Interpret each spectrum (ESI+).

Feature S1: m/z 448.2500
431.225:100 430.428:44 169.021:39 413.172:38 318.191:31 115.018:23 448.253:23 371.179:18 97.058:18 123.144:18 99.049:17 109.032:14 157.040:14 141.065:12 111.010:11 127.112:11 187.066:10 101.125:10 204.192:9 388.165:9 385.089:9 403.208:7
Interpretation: Small ions: 141.065 C6H9N2O2+, 127.112 C8H15O+. Eluted at 2.1 min.

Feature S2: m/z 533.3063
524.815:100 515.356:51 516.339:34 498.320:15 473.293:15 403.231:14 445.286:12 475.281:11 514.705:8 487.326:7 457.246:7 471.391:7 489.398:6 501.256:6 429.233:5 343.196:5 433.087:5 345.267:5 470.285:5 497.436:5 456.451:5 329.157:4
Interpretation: Tentative composition C28H46NaO8+. A better scan would help confirm this. Much of the strong signal is not assigned to this ion. Eluted at 2.3 min.

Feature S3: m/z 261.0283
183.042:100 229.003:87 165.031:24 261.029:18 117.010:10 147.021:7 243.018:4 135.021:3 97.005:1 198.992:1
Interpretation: Reads as calcium adduct ion (CaC8H13O7+). (p = 0.67). Eluted at 2.4 min.

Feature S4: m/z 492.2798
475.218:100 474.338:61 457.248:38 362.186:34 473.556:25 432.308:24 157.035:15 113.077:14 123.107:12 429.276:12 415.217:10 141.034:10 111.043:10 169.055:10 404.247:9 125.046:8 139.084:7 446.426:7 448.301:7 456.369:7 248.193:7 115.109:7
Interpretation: Composition C23H42NO10+; not identified further. A better scan would help confirm this. Eluted at 2.3 min.

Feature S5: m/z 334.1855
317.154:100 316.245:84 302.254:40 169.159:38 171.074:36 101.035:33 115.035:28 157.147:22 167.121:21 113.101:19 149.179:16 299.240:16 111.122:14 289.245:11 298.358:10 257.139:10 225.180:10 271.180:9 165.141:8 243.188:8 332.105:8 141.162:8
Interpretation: Composition C15H28NO7+; not identified further. A better scan would help confirm this. Eluted at 2.5 min.

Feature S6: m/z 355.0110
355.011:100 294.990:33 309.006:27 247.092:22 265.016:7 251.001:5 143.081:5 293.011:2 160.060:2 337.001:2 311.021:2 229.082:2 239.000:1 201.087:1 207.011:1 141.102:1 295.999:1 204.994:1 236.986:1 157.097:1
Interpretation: Neutral losses: CH2O2 to 309.006, C2H4O2 to 294.990. Small ions: 143.081 C6H11N2O2+. Eluted at 2.2 min.

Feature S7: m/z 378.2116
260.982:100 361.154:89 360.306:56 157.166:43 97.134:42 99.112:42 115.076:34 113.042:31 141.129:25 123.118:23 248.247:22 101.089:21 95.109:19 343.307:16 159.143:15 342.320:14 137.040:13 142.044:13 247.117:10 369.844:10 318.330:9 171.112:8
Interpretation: Small ions: 171.112 C8H15N2O2+, 115.076 C6H11O2+. Eluted at 2.4 min.

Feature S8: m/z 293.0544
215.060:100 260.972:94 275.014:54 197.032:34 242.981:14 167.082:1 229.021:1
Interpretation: Reads as inorganic or metal-containing ion. A better scan would help confirm this. (p = 0.78). Eluted at 2.4 min.

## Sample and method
Source: Homo sapiens
Acquired on: LTQ Velos ETD
Sample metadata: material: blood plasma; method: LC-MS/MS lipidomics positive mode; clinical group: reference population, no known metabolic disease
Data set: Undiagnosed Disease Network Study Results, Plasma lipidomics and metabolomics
